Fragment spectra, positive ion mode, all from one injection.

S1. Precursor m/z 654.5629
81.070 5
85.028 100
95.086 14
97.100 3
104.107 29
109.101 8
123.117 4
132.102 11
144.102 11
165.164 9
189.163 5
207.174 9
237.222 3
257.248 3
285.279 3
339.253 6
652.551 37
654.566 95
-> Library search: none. Tentative formulas, best first: C39H76NO6+ (94% of fragment height). Small ions: 165.164 C12H21+, 144.102 C7H14NO2+, 109.101 C8H13+, 104.107 C5H14NO+, 95.086 C7H11+, 85.028 C4H5O2+. Retention time: 1309 s.

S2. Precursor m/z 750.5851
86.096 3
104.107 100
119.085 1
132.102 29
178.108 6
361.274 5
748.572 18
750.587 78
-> C44H80NO8+; most likely C44H79NO8 as [M+H]+. No structure assigned. Class: Glycerolipids. Confidence 0.85. Retention time: 1301 s.
Assigned peaks: 104.107 C5H14NO+ | 132.102 C6H14NO2+ | 178.108 C7H16NO4+ | 361.274 C23H37O3+ | 750.587 C44H80NO8+ precursor

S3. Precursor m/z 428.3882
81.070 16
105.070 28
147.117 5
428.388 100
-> Best ion formula, uncertain: C29H50NO+. This scan alone may not settle the call. Confidence 0.76. Retention time: 1313 s.
Assigned peaks: 81.070 C6H9+ | 105.070 C8H9+ | 147.117 C11H15+ | 428.388 C29H50NO+ precursor

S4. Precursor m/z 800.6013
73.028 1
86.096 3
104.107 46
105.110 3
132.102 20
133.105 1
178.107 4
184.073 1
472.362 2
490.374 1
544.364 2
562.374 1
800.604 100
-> Best ion formula, uncertain: C48H82NO8+. Retention time: 1307 s.
Assigned peaks: 86.096 C5H12N+ | 104.107 C5H14NO+ | 132.102 C6H14NO2+ | 178.107 C7H16NO4+ | 472.362 C26H50NO6+ | 544.364 C32H50NO6+ | 800.604 C48H82NO8+ precursor

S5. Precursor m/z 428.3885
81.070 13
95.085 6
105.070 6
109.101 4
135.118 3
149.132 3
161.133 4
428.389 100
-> Best ion formula, uncertain: C29H50NO+. This scan alone may not settle the call. Confidence 0.76. Retention time: 1300 s.
Assigned peaks: 81.070 C6H9+ | 95.085 C7H11+ | 105.070 C8H9+ | 109.101 C8H13+ | 149.132 C11H17+ | 161.133 C12H17+ | 428.389 C29H50NO+ precursor

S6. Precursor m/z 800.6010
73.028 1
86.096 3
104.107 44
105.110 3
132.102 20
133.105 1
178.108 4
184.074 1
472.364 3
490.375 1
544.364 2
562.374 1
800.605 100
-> Best ion formula, uncertain: C48H82NO8+. Retention time: 1309 s.
Assigned peaks: 86.096 C5H12N+ | 104.107 C5H14NO+ | 132.102 C6H14NO2+ | 178.108 C7H16NO4+ | 472.364 C26H50NO6+ | 544.364 C32H50NO6+ | 800.605 C48H82NO8+ precursor

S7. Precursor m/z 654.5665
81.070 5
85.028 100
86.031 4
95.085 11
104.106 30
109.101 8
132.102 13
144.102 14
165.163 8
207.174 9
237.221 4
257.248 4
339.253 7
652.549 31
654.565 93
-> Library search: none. Tentative formulas, best first: C39H76NO6+ (96% of fragment height). Assuming C39H76NO6+: main product ions: 339.253 C20H35O4+, 207.174 C14H23O+, 165.163 C12H21+, 109.101 C8H13+, 95.085 C7H11+, 85.028 C4H5O2+, 81.070 C6H9+. Retention time: 1310 s.

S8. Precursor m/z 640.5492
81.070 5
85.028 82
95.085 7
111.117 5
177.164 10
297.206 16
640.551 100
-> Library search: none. Tentative formulas, best first: C38H74NO6+ (100% of fragment height). Assuming C38H74NO6+: peaks explained: 297.206 C17H29O4+, 177.164 C13H21+, 111.117 C8H15+, 95.085 C7H11+, 85.028 C4H5O2+, 81.070 C6H9+. Retention time: 1304 s.

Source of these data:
Source: Orbicella faveolata
Instrument: impact II
Preparation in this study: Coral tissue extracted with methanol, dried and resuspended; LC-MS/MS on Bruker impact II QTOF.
Run details: health: SCTLD present; material: coral tissue extract; time: Fall; treatment: amoxicillin; setting: Sand
Project: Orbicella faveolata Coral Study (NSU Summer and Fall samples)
